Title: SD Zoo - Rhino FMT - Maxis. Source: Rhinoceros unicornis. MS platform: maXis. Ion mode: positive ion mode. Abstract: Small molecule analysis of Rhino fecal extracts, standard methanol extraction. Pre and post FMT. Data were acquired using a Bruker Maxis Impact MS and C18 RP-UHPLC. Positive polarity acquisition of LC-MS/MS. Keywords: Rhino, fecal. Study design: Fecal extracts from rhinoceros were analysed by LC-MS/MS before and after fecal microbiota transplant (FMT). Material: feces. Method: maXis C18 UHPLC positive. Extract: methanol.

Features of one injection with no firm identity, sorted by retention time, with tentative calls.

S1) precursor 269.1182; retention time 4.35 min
peakList = [(105.071, 7), (107.051, 19), (121.064, 13), (123.079, 7), (131.004, 5), (133.065, 23, "C9H9O+ (C8H8O2 lost)"), (147.080, 15, "C10H11O+ (C7H6O2 lost)"), (161.062, 7), (162.066, 7), (175.076, 100, "C11H11O2+ (C6H6O lost)"), (176.078, 11), (212.085, 14, "C14H12O2+•"), (223.112, 6, "C16H15O+ (CH2O2 lost)"), (251.107, 11, "C17H15O2+ (H2O lost)")]
Call: Best ion formula, uncertain: C17H17O3+. This scan alone may not settle the call. (p = 0.69)

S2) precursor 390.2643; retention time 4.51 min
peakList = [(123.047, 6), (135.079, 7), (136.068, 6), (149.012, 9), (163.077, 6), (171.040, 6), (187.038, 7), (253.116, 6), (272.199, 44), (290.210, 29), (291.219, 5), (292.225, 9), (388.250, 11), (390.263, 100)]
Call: Best ion formula, uncertain: C23H36NO4+.

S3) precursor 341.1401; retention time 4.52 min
peakList = [(107.047, 8), (179.085, 10, "C14H11+ (C6H10O5 lost)"), (207.080, 9, "C15H11O+ (C5H10O4 lost)"), (211.073, 10), (221.096, 29, "C16H13O+ (C4H8O4 lost)"), (225.091, 31, "C15H13O2+ (C5H8O3 lost)"), (231.082, 9, "C17H11O+ (C3H10O4 lost)"), (249.090, 57, "C17H13O2+ (C3H8O3 lost)"), (253.084, 19), (267.101, 100, "C17H15O3+ (C3H6O2 lost)"), (268.104, 16), (277.085, 15), (295.099, 34, "C18H15O4+ (C2H6O lost)"), (296.099, 9)]
Call: C20H21O5+; most likely C20H20O5 as [M+H]+. No structure assigned. (p = 0.83)

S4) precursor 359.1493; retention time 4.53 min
peakList = [(107.048, 16), (179.088, 10), (207.079, 15), (221.097, 22, "C16H13O+ (C4H10O5 lost)"), (225.089, 58), (249.091, 51, "C17H13O2+ (C3H10O4 lost)"), (250.097, 16), (253.086, 36, "C16H13O3+ (C4H10O3 lost)"), (267.102, 100, "C17H15O3+ (C3H8O3 lost)"), (268.106, 20), (271.096, 11), (277.084, 18), (295.096, 45, "C18H15O4+ (C2H8O2 lost)"), (296.100, 10)]
Call: Best ion formula, uncertain: C20H23O6+. Another ion of the same compound would help confirm this. (p = 0.85)

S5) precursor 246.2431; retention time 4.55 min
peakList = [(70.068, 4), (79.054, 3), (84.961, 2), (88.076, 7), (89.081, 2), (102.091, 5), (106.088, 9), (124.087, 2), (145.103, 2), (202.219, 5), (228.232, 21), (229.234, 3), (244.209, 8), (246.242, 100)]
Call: Ion formula C14H32NO2+; adduct and structure open. This scan alone may not settle the call.

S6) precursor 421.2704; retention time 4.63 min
peakList = [(81.046, 27, "C4H5N2+"), (95.085, 10, "C7H11+"), (121.102, 8, "C9H13+"), (127.050, 99, "C5H7N2O2+"), (145.100, 7), (237.112, 8), (357.255, 10, "C22H33N2O2+ (CH2O2 + H2O lost)"), (361.190, 7), (375.266, 48, "C22H35N2O3+ (CH2O2 lost)"), (376.264, 12), (403.264, 17), (418.293, 7), (419.276, 13), (421.271, 100, "precursor")]
Call: Ion formula C23H37N2O5+; adduct and structure open. This scan alone may not settle the call. (p = 0.93)

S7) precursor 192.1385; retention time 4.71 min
peakList = [(65.040, 4), (74.932, 5), (91.056, 60), (107.050, 13, "C7H7O+ (C5H11N lost)"), (118.065, 4, "C8H8N+ (C4H10O lost)"), (119.050, 100, "C8H7O+ (C4H11N lost)"), (120.050, 4), (135.044, 17)]
Call: Ion formula C12H18NO+; adduct and structure open. This scan alone may not settle the call. (p = 0.98)

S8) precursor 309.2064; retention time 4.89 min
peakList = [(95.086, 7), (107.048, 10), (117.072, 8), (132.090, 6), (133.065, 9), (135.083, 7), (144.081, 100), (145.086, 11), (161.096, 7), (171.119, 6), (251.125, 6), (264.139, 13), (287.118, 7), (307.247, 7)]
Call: Best ion formula, uncertain: C18H29O4+. This scan alone may not settle the call. Some main peaks are unassigned, so the spectrum may be mixed.

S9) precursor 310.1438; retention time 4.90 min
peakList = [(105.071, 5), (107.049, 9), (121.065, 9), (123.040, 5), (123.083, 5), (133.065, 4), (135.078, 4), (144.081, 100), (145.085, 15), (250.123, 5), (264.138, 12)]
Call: Neutral losses: CH2O2 to 264.138. Fragments with one fitting formula: 144.081 C10H10N+, 121.065 C8H9O+. Formula candidates: C11H24N3O5S+ (score 0.18, explains 71%).

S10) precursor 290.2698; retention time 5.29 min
peakList = [(88.077, 14), (117.070, 4), (118.086, 4, "C5H12NO2+ (C11H24O lost)"), (123.079, 4), (161.093, 5), (242.249, 100, "C15H32NO+ (CH4O2 lost)"), (243.250, 21), (272.260, 8, "C16H34NO2+ (H2O lost)"), (290.268, 34, "precursor")]
Call: Best ion formula, uncertain: C16H36NO3+. This scan alone may not settle the call. (p = 0.83)

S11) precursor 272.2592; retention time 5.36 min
peakList = [(88.078, 13), (97.066, 5), (100.076, 27, "C5H10NO+ (C11H24O lost)"), (118.086, 7, "C5H12NO2+ (C11H22 lost)"), (119.090, 5), (121.103, 6), (123.080, 4, "C8H11O+ (C8H23NO lost)"), (124.119, 5), (133.105, 4), (212.236, 6), (254.248, 100, "C16H32NO+ (H2O lost)"), (255.251, 23), (256.263, 8), (272.261, 30, "precursor")]
Call: Ion formula C16H34NO2+; adduct and structure open. This scan alone may not settle the call. (p = 0.98)

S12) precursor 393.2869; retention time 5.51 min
peakList = [(209.129, 6, "C11H17N2O2+ (C10H20N2O lost)"), (292.202, 11, "C16H26N3O2+ (C5H11NO lost)"), (293.185, 7, "C16H25N2O3+ (C5H12N2 lost)"), (302.186, 13), (376.260, 100, "C21H34N3O3+ (NH3 lost)"), (377.263, 23)]
Call: Tentatively CC(C)(C)C(=O)Nc1cc(NC(=O)C(C)(C)C)cc(NC(=O)C(C)(C)C)c1 (C21H33N3O3, [M+NH4]+). (p = 0.67).
Possible structures for C21H33N3O3 [M+NH4]+ (probability): CC(C)(C)C(=O)Nc1cc(NC(=O)C(C)(C)C)cc(NC(=O)C(C)(C)C)c1 (67%); N-[3,5-bis(2-methylbutanoylamino)phenyl]-2-methylbutanamide, CCC(C)C(=O)Nc1cc(NC(=O)C(C)CC)cc(NC(=O)C(C)CC)c1 (5%); none of these (28%)

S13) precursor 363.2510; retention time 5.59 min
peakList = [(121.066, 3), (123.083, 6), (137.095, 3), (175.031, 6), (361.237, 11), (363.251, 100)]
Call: Ion formula C20H36NaO4+; adduct and structure open. This scan alone may not settle the call.

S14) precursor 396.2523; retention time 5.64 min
peakList = [(97.102, 6, "C7H13+"), (123.037, 8), (123.079, 7), (155.014, 8), (175.029, 7), (189.044, 7), (209.078, 10), (224.238, 100, "C15H30N+ (C3H9O6P lost)"), (225.238, 15), (237.109, 6), (242.248, 22, "C15H32NO+ (C3H7O5P lost)"), (322.217, 6), (376.249, 6), (396.251, 7, "precursor")]
Call: Best ion formula, uncertain: C18H39NO6P+. This scan alone may not settle the call. (p = 0.75)

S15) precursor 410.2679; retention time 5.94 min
peakList = [(123.044, 5), (147.082, 5), (155.009, 4), (163.109, 4), (182.083, 4), (223.092, 5), (237.108, 7), (238.253, 100, "C16H32N+ (C3H9O6P lost)"), (239.254, 13), (256.263, 26, "C16H34NO+ (C3H7O5P lost)"), (279.154, 4), (351.178, 8), (392.256, 5, "C19H39NO5P+ (H2O lost)"), (410.272, 6, "precursor")]
Call: Probably LPE O-14:1, C19H40NO6P, as [M+H]+. This scan alone may not settle the call. (p = 0.87)

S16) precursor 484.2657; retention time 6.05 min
peakList = [(71.086, 12, "C5H11+"), (121.065, 14, "C8H9O+"), (123.042, 20), (130.051, 22), (133.099, 12), (142.051, 28, "C6H8NO3+"), (155.009, 15), (187.072, 19), (188.057, 18, "C7H10NO5+"), (205.081, 31), (237.109, 14), (299.259, 100, "C18H35O3+ (C3H8NO6P lost)"), (300.261, 14), (423.187, 12)]
Call: A weak lead: LPS 15:0, C21H42NO9P, [M+H]+. This scan alone may not settle the call. (p = 0.53)

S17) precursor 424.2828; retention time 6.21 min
peakList = [(123.041, 9), (123.117, 5, "C9H15+"), (137.097, 5, "C9H13O+"), (155.011, 9, "C3H8O5P+"), (175.069, 5), (193.084, 5), (223.093, 6), (237.107, 16), (252.270, 100, "C17H34N+ (C3H9O6P lost)"), (253.271, 8), (270.282, 30), (271.282, 8), (406.273, 6, "C20H41NO5P+ (H2O lost)"), (424.285, 7, "precursor")]
Call: A weak lead: LPE O-15:1, C20H42NO6P, [M+H]+. This scan alone may not settle the call. (p = 0.80)

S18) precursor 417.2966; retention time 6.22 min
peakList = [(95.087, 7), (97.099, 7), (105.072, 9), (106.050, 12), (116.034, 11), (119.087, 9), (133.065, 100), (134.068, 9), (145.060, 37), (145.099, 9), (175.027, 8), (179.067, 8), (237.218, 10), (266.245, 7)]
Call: Fragments with one fitting formula: 116.034 C4H6NO3+, 106.050 C3H8NO3+.

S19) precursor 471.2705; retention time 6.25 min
peakList = [(71.085, 5, "C5H11+"), (95.087, 6), (97.066, 6, "C6H9O+"), (109.103, 5), (155.011, 19, "C3H8O5P+"), (173.018, 6), (173.134, 7, "C13H17+"), (195.100, 6), (237.109, 6), (243.230, 5), (297.243, 6, "C18H33O3+ (C3H11O6P lost)"), (299.259, 100, "C18H35O3+ (C3H9O6P lost)"), (300.264, 19), (469.299, 8)]
Call: A weak lead: LPG 15:0, C21H43O9P, [M+H]+. This scan alone may not settle the call. (p = 0.69)

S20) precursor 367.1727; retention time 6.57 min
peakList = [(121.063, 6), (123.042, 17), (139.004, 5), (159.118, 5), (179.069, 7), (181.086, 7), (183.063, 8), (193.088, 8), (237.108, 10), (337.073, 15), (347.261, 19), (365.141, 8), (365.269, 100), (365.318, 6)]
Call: Best ion formula, uncertain: C17H28NaO7+. This spectrum alone may not be enough to confirm it. Some main peaks are unassigned, so the spectrum may be mixed.

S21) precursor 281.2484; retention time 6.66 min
peakList = [(83.085, 27, "C6H11+ (C12H22O2 lost)"), (91.056, 44), (93.074, 36), (95.085, 100, "C7H11+ (C11H22O2 lost)"), (97.063, 30), (105.069, 27, "C8H9+ (C10H24O2 lost)"), (107.086, 40, "C8H11+ (C10H22O2 lost)"), (109.062, 27), (109.102, 53, "C8H13+ (C10H20O2 lost)"), (119.085, 32, "C9H11+ (C9H22O2 lost)"), (121.103, 33), (133.101, 88, "C10H13+ (C8H20O2 lost)"), (147.116, 48), (175.151, 27)]
Call: C18H33O2+; most likely C18H32O2 as [M+H]+. No structure assigned. (p = 0.82)

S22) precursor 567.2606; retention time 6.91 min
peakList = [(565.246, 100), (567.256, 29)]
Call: Formula candidates: C33H35N4O5+ (score 0.29, explains 79%).

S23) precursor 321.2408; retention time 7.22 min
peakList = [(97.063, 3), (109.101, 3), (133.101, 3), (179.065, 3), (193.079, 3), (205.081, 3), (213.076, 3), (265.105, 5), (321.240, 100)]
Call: Best ion formula, uncertain: C18H34NaO3+. This scan alone may not settle the call.

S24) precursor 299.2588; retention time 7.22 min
peakList = [(67.056, 19), (71.087, 27, "C5H11+"), (79.055, 16, "C6H7+"), (81.071, 58, "C6H9+"), (83.087, 19, "C6H11+"), (95.086, 49, "C7H11+"), (97.102, 19, "C7H13+"), (107.087, 26, "C8H11+ (C10H24O3 lost)"), (109.102, 34, "C8H13+ (C10H22O3 lost)"), (119.087, 16, "C9H11+ (C9H24O3 lost)"), (123.117, 48, "C9H15+ (C9H20O3 lost)"), (133.102, 22, "C10H13+ (C8H22O3 lost)"), (141.128, 100, "C9H17O+ (C9H18O2 lost)"), (147.118, 15, "C11H15+ (C7H20O3 lost)")]
Call: Tentatively 10-Oxooctadecanoic acid, CCCCCCCCC(=O)CCCCCCCCC(=O)O (C18H34O3, [M+H]+). (p = 0.65).
Possible structures for C18H34O3 [M+H]+ (probability): 10-Oxooctadecanoic acid, CCCCCCCCC(=O)CCCCCCCCC(=O)O (65%); none of these (35%)

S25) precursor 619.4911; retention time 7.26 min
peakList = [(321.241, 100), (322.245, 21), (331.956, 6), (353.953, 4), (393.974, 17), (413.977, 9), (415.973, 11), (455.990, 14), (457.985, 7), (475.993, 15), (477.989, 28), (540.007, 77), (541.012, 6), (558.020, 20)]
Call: Ion formula C36H68NaO6+; adduct and structure open. Some main peaks are unassigned, so the spectrum may be mixed.

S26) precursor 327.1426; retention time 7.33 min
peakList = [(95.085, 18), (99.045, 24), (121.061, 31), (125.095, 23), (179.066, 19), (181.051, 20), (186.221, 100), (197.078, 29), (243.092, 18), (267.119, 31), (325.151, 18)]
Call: Fragments with one fitting formula: 99.045 C5H7O2+, 95.085 C7H11+.

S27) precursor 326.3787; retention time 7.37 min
peakList = [(80.950, 2), (95.019, 2), (109.104, 2), (111.083, 2), (121.064, 3), (139.075, 2), (184.207, 2, "C12H26N+ (C10H22 lost)"), (186.222, 23, "C12H28N+ (C10H20 lost)"), (187.224, 2), (197.079, 2), (326.379, 100, "precursor")]
Call: [M]+ of C22H48N; a weak lead is Didecyl-dimethylammonium, CCCCCCCCCC[N+](C)(C)CCCCCCCCCC or something close to it. This scan alone may not settle the call. (p = 0.67).
Possible structures for C22H48N [M]+ (probability): Didecyl-dimethylammonium, CCCCCCCCCC[N+](C)(C)CCCCCCCCCC (67%); none of these (33%)

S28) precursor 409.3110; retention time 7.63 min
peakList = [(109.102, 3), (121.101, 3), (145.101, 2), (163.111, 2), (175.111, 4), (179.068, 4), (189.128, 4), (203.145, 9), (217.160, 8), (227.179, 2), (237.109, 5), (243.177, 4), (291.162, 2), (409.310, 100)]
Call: Best ion formula, uncertain: C28H41O2+.

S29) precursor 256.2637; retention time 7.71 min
peakList = [(74.060, 5, "C3H8NO+ (C13H26 lost)"), (88.076, 6, "C4H10NO+ (C12H24 lost)"), (102.092, 11, "C5H12NO+ (C11H22 lost)"), (256.263, 100, "precursor")]
Call: [M+H]+ of C16H33NO; a weak lead is Palmitamide, CCCCCCCCCCCCCCCC(N)=O or something close to it. (p = 0.52).
Possible structures for C16H33NO [M+H]+ (probability): Palmitamide, CCCCCCCCCCCCCCCC(N)=O (34%); N-tetradecylacetamide, CCCCCCCCCCCCCCNC(C)=O (11%); N-methylpentadecanamide, CCCCCCCCCCCCCCC(=O)NC (4%); amylamine-C11:0, CCCCCCCCCCC(=O)NCCCCC (4%); none of these (47%)
